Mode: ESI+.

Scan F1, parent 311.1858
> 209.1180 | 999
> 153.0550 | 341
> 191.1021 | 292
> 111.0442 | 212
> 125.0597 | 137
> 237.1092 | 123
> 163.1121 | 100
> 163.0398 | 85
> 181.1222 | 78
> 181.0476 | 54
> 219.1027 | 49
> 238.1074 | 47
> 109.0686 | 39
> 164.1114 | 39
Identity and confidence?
Likely formula C17H26O5 ([M+H]+, ion C17H27O5+). It comes off at 309 s.
Peak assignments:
- 209.1180 C12H17O3+
- 181.1222 C11H17O2+
- 163.1121 C11H15O+
- 163.0398 C9H7O3+
- 153.0550 C8H9O3+
- 125.0597 C7H9O2+
- 111.0442 C6H7O2+

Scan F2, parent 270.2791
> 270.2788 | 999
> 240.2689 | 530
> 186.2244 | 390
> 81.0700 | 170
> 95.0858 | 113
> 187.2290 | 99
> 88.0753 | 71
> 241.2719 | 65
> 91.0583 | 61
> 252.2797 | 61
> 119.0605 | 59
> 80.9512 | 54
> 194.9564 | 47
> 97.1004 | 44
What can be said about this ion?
Likely formula C17H35NO ([M+H]+, ion C17H36NO+). It comes off at 311 s.
Peak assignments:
- 270.2788 C17H36NO+ precursor
- 240.2689 C16H34N+ loss of CH2O
- 97.1004 C7H13+
- 95.0858 C7H11+
- 88.0753 C4H10NO+
- 81.0700 C6H9+

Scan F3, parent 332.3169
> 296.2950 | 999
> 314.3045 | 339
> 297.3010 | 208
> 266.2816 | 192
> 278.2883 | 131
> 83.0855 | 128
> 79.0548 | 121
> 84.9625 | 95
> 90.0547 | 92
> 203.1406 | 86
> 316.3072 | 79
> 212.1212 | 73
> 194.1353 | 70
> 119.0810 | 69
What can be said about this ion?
Tentative composition C19H42NO3+. It comes off at 312 s.
Peak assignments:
- 314.3045 C19H40NO2+ loss of H2O
- 296.2950 C19H38NO+ loss of 2 H2O
- 90.0547 C3H8NO2+
- 83.0855 C6H11+
- 79.0548 C6H7+

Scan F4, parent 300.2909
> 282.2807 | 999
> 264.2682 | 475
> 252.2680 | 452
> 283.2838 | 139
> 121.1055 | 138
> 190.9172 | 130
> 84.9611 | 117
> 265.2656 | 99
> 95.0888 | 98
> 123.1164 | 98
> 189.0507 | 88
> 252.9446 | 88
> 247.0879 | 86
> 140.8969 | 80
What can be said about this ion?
A weak lead: SPB 18:1;O2, C18H37NO2, [M+H]+. It comes off at 321 s.
Peak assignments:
- 282.2807 C18H36NO+ loss of H2O
- 264.2682 C18H34N+ loss of 2 H2O
- 252.2680 C17H34N+ loss of CH4O2
- 123.1164 C9H15+

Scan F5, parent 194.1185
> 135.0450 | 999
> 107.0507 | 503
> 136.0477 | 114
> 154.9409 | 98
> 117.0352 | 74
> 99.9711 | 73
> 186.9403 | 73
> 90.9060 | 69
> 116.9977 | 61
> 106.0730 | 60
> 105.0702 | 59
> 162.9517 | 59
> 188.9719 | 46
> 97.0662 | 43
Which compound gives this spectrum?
Composition C11H16NO2+; not identified further. This scan alone may not settle the call. It comes off at 323 s.
Peak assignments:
- 135.0450 C8H7O2+ loss of C3H9N
- 105.0702 C8H9+ loss of C3H7NO2
- 97.0662 C6H9O+ loss of C5H7NO
Ranked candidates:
- 0.13 (4-carboxyphenyl)methyl-trimethylazanium, C[N+](C)(C)Cc1ccc(C(=O)O)cc1 as [M]+
- 0.03 2-phenyl-2-(trimethylazaniumyl)acetate, C[N+](C)(C)C(C(=O)[O-])c1ccccc1 as [M+H]+
- 0.03 C[N+](C)(C)CC(=O)c1ccc(O)cc1 as [M]+ (in silico)
- 0.81 something else

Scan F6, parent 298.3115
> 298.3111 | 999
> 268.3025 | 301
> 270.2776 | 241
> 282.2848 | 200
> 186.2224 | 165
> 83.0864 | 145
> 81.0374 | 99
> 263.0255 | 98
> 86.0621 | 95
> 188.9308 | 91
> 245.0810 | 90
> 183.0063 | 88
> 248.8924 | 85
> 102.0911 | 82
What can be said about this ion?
Composition C19H40NO+; not identified further. It comes off at 344 s.

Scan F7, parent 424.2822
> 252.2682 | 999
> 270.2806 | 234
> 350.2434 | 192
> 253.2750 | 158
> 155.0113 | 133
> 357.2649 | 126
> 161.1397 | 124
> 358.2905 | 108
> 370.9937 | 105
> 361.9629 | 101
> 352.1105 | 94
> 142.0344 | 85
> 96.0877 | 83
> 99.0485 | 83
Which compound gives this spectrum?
A weak lead: LPE O-15:1, C20H42NO6P, [M+H]+. It comes off at 359 s.
Peak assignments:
- 270.2806 C17H36NO+
- 252.2682 C17H34N+
- 155.0113 C3H8O5P+

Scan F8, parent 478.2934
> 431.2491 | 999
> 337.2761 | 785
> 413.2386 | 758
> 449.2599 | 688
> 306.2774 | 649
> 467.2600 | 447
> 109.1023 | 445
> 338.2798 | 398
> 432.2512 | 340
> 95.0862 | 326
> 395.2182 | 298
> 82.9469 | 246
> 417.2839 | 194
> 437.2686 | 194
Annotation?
Composition C23H45NO7P+; not identified further. This scan alone may not settle the call. It comes off at 359 s.

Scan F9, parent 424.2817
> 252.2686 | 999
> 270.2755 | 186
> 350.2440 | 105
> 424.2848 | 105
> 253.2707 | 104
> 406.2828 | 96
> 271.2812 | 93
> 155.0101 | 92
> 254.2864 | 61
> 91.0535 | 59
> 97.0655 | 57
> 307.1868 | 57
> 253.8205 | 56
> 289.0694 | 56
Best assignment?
Tentative composition C20H43NO6P+. It comes off at 359 s.
Peak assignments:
- 424.2848 C20H43NO6P+ precursor
- 254.2864 C17H36N+
- 252.2686 C17H34N+
- 155.0101 C3H8O5P+
- 97.0655 C6H9O+
- 91.0535 C7H7+

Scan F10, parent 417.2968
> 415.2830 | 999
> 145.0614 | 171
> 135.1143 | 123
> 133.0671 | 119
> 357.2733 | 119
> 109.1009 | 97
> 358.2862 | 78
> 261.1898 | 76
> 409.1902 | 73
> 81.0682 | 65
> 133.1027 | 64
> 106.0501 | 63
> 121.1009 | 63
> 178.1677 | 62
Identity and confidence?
Tentative composition C21H41N2O6+. This scan alone may not settle the call. It comes off at 360 s.

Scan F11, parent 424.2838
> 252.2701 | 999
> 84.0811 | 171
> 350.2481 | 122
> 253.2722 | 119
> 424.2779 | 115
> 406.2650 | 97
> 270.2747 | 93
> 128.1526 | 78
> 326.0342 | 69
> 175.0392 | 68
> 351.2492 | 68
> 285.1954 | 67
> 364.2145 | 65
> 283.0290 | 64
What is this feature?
Tentative composition C20H43NO6P+. This scan alone may not settle the call. It comes off at 360 s.
Peak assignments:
- 350.2481 C17H37NO4P+ loss of C3H6O2
- 252.2701 C17H34N+
- 84.0811 C5H10N+

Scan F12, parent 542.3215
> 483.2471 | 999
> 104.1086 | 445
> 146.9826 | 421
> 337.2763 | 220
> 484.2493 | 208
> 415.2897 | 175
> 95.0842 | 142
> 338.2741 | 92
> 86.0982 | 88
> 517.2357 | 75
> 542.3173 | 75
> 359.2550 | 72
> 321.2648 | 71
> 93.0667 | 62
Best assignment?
Tentative composition C26H50NNaO7P+. It comes off at 362 s.
Peak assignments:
- 542.3173 C26H50NNaO7P+ precursor
- 483.2471 C23H41NaO7P+ loss of C3H9N
- 359.2550 C21H36NaO3+
- 337.2763 C21H37O3+
- 146.9826 C2H5NaO4P+

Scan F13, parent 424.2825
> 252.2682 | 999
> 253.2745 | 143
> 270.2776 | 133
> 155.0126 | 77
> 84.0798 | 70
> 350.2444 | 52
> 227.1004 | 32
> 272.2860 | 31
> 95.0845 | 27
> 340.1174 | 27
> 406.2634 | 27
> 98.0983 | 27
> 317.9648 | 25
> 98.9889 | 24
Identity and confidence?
Tentative composition C20H43NO6P+. This scan alone may not settle the call. It comes off at 363 s.
Peak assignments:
- 350.2444 C17H37NO4P+ loss of C3H6O2
- 252.2682 C17H34N+

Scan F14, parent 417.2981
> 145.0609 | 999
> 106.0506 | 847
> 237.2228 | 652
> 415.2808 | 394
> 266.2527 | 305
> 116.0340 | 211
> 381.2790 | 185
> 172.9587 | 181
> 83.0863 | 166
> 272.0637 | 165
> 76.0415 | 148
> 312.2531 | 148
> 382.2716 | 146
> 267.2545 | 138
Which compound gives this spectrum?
Tentative composition C21H41N2O6+. This scan alone may not settle the call. It comes off at 363 s.
Peak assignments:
- 312.2531 C18H34NO3+
- 237.2228 C16H29O+
- 145.0609 C5H9N2O3+
- 116.0340 C4H6NO3+
- 106.0506 C3H8NO3+
- 83.0863 C6H11+

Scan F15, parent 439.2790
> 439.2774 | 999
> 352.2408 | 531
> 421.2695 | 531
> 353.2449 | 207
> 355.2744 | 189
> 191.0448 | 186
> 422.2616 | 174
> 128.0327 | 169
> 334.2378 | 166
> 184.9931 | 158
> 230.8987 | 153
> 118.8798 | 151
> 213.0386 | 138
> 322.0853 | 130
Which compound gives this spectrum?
Tentative composition C21H40N2NaO6+. This scan alone may not settle the call. It comes off at 364 s.

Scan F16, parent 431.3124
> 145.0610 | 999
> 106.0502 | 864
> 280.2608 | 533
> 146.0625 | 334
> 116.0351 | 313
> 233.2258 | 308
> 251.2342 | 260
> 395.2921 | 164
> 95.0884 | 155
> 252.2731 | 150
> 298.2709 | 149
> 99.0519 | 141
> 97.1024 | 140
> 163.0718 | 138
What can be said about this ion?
[M+H]+ of C22H42N2O6; a weak lead is N-3-hydroxy-13-methyl-hexadecanoyl glycyl-serine, CC(C)CCCCCCCCCCCC(O)CC(=O)NCC(=O)NC(CO)C(=O)O or something close to it. Likely class: Carboxylic acids and derivatives. It comes off at 375 s.
Peak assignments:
- 395.2921 C22H39N2O4+ loss of 2 H2O
- 233.2258 C17H29+
- 163.0718 C5H11N2O4+
- 145.0610 C5H9N2O3+
- 116.0351 C4H6NO3+
- 106.0502 C3H8NO3+
- 97.1024 C7H13+
Ranked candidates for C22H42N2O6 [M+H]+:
- 0.60 N-3-hydroxy-13-methyl-hexadecanoyl glycyl-serine, CC(C)CCCCCCCCCCCC(O)CC(=O)NCC(=O)NC(CO)C(=O)O
- 0.04 CCCCCCCCCCCCCCC(O)CC(=O)NCC(=O)NC(CO)C(=O)O (in silico)
- 0.36 something else

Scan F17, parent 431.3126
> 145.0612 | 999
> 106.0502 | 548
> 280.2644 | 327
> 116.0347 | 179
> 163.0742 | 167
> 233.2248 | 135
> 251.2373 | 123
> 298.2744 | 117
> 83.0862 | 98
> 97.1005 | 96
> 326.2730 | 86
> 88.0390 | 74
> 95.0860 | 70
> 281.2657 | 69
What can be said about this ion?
[M+H]+ of C22H42N2O6; a weak lead is N-3-hydroxy-13-methyl-hexadecanoyl glycyl-serine, CC(C)CCCCCCCCCCCC(O)CC(=O)NCC(=O)NC(CO)C(=O)O or something close to it. It comes off at 377 s.
Peak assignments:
- 298.2744 C18H36NO2+
- 280.2644 C18H34NO+
- 251.2373 C17H31O+
- 145.0612 C5H9N2O3+
- 116.0347 C4H6NO3+
- 106.0502 C3H8NO3+
- 97.1005 C7H13+
- 95.0860 C7H11+
- 88.0390 C3H6NO2+
- 83.0862 C6H11+
Ranked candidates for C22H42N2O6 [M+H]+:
- 0.64 N-3-hydroxy-13-methyl-hexadecanoyl glycyl-serine, CC(C)CCCCCCCCCCCC(O)CC(=O)NCC(=O)NC(CO)C(=O)O
- 0.04 CCCCCCCCCCCCCCC(O)CC(=O)NCC(=O)NC(CO)C(=O)O (in silico)
- 0.32 something else

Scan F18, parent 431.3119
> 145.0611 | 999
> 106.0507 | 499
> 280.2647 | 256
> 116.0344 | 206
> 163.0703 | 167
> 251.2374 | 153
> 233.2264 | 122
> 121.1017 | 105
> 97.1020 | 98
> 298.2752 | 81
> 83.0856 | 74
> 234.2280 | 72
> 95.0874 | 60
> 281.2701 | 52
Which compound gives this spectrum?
[M+H]+ of C22H42N2O6; a weak lead is N-3-hydroxy-13-methyl-hexadecanoyl glycyl-serine, CC(C)CCCCCCCCCCCC(O)CC(=O)NCC(=O)NC(CO)C(=O)O or something close to it. It comes off at 378 s.
Peak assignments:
- 298.2752 C18H36NO2+
- 280.2647 C18H34NO+
- 251.2374 C17H31O+
- 233.2264 C17H29+
- 145.0611 C5H9N2O3+
- 121.1017 C9H13+
- 116.0344 C4H6NO3+
- 106.0507 C3H8NO3+
- 97.1020 C7H13+
- 83.0856 C6H11+
Ranked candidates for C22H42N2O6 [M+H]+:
- 0.63 N-3-hydroxy-13-methyl-hexadecanoyl glycyl-serine, CC(C)CCCCCCCCCCCC(O)CC(=O)NCC(=O)NC(CO)C(=O)O
- 0.04 CCCCCCCCCCCCCCC(O)CC(=O)NCC(=O)NC(CO)C(=O)O (in silico)
- 0.33 something else

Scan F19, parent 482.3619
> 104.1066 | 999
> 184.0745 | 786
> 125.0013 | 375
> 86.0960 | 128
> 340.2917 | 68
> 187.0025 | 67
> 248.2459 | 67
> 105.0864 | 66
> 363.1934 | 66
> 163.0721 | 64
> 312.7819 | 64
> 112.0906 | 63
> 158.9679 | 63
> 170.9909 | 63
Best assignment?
Likely the lipid LPC O-16:0 (C24H52NO6P, [M+H]+). It comes off at 380 s.
Peak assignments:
- 184.0745 C5H15NO4P+
- 125.0013 C2H6O4P+
- 104.1066 C5H14NO+
- 86.0960 C5H12N+

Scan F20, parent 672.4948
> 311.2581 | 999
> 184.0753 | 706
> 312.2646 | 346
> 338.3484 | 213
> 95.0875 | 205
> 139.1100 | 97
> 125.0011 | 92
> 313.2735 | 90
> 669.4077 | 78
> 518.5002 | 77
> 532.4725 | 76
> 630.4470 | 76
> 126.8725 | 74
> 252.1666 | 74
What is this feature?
Tentative composition C37H71NO7P+. This scan alone may not settle the call. It comes off at 386 s.
Peak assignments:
- 532.4725 C34H62NO3+
- 313.2735 C19H37O3+
- 311.2581 C19H35O3+
- 184.0753 C12H10NO+
- 125.0011 C2H6O4P+

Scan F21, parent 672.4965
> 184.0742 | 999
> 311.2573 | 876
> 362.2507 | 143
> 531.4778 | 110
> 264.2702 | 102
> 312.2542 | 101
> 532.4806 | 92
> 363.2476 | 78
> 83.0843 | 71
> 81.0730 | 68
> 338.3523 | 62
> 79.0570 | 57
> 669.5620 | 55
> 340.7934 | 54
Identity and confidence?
Tentative composition C37H71NO7P+. It comes off at 388 s.
Peak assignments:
- 531.4778 C35H63O3+
- 362.2507 C25H32NO+
- 312.2542 C18H34NO3+
- 311.2573 C19H35O3+
- 264.2702 C18H34N+
- 184.0742 C5H15NO4P+

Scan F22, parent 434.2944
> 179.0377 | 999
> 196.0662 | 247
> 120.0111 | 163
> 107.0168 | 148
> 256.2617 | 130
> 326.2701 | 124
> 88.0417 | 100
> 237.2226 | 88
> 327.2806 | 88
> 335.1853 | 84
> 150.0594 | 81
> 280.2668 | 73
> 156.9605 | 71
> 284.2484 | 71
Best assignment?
Likely formula C22H43NO5S ([M+H]+, ion C22H44NO5S+). This scan alone may not settle the call. It comes off at 391 s.
Peak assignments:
- 326.2701 C19H36NO3+
- 237.2226 C16H29O+
- 179.0377 C6H11O4S+
- 150.0594 C5H12NO2S+
- 120.0111 C3H6NO2S+
- 107.0168 C3H7O2S+
Ranked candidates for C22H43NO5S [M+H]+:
- 0.31 CCCCCCCCCCCCCCCC(=O)NC(CSCC(O)CO)C(=O)O
- 0.11 CCCCCCCCCCCCCCCC(=O)NC(CSC(C)C(O)O)C(=O)O
- 0.11 4-ethylsulfonyl-2-(hexadecanoylamino)butanoic acid, CCCCCCCCCCCCCCCC(=O)NC(CCS(=O)(=O)CC)C(=O)O
- 0.03 CCCCCCCCCCCCCCCC(=O)NC(CSC(CO)CO)C(=O)O
- 0.44 something else

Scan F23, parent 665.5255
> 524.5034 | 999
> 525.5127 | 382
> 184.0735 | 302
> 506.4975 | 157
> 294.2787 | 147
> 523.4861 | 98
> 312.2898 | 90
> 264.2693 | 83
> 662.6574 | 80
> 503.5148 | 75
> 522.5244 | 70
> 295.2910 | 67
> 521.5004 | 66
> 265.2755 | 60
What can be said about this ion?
Tentative composition C35H74N2O7P+. It comes off at 394 s.
Peak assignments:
- 524.5034 C33H66NO3+
- 523.4861 C32H63N2O3+
- 522.5244 C34H68NO2+
- 506.4975 C33H64NO2+
- 312.2898 C19H38NO2+
- 294.2787 C19H36NO+
- 264.2693 C18H34N+
- 184.0735 C5H15NO4P+

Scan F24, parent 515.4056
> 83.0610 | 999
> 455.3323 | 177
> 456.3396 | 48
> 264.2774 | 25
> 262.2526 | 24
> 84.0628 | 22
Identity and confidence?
By mass alone: 83.0610 C4H7N2+. Candidate ion formulas, none certain: C28H55N2O6+, score 0.18. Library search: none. It comes off at 403 s.

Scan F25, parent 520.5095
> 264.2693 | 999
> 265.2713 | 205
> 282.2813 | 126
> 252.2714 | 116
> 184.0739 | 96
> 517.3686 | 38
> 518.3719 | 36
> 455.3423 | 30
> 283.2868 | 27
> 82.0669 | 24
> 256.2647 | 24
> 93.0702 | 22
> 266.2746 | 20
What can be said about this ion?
Composition C34H66NO2+; not identified further. Likely class: Sphingolipids. This scan alone may not settle the call. It comes off at 404 s.
Peak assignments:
- 282.2813 C18H36NO+
- 264.2693 C18H34N+

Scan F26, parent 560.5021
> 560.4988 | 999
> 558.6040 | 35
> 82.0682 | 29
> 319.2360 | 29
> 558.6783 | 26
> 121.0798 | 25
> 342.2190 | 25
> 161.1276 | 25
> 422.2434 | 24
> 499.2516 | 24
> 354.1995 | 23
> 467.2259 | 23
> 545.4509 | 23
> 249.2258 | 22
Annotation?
Composition C34H67NNaO3+; not identified further. Another ion of the same compound would help confirm this. It comes off at 405 s.

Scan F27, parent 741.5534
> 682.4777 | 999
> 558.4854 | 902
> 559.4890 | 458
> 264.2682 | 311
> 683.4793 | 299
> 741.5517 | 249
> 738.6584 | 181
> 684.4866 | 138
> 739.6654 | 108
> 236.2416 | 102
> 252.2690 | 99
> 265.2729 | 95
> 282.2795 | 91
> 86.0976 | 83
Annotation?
Likely the lipid SM 34:1;O3 (C39H79N2O7P, [M+Na]+). It comes off at 406 s.
Peak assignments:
- 741.5517 C39H79N2NaO7P+ precursor
- 682.4777 C36H70NNaO7P+ loss of C3H9N
- 282.2795 C18H36NO+
- 252.2690 C17H34N+
- 86.0976 C5H12N+

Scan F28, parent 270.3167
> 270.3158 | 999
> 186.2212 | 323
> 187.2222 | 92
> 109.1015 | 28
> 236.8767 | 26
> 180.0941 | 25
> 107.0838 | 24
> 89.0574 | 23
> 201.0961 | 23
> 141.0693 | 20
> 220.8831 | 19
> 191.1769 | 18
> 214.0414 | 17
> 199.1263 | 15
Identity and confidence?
Composition C18H40N+; not identified further. This scan alone may not settle the call. It comes off at 408 s.
Peak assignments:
- 270.3158 C18H40N+ precursor
- 186.2212 C12H28N+ loss of C6H12

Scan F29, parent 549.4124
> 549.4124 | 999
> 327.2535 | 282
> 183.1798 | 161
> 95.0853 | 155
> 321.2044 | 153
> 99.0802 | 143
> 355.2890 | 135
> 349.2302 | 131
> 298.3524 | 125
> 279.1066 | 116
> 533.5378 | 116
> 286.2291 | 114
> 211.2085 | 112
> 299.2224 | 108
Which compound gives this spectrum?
Tentative composition C31H58NaO6+. This scan alone may not settle the call. It comes off at 413 s.

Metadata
Source: Bacteroides cellulosilyticus
MS platform: maXis
Preparation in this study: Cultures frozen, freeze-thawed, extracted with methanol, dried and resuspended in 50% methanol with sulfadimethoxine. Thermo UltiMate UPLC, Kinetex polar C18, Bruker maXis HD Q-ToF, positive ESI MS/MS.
Extract: methanol
Method: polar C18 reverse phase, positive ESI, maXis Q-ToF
Time: 72 h anaerobic incubation
Medium: fecal culture medium with bile salts
Strain: Bacteroides cellulosilyticus CL02T12C19
Material: bacterial culture
Dataset: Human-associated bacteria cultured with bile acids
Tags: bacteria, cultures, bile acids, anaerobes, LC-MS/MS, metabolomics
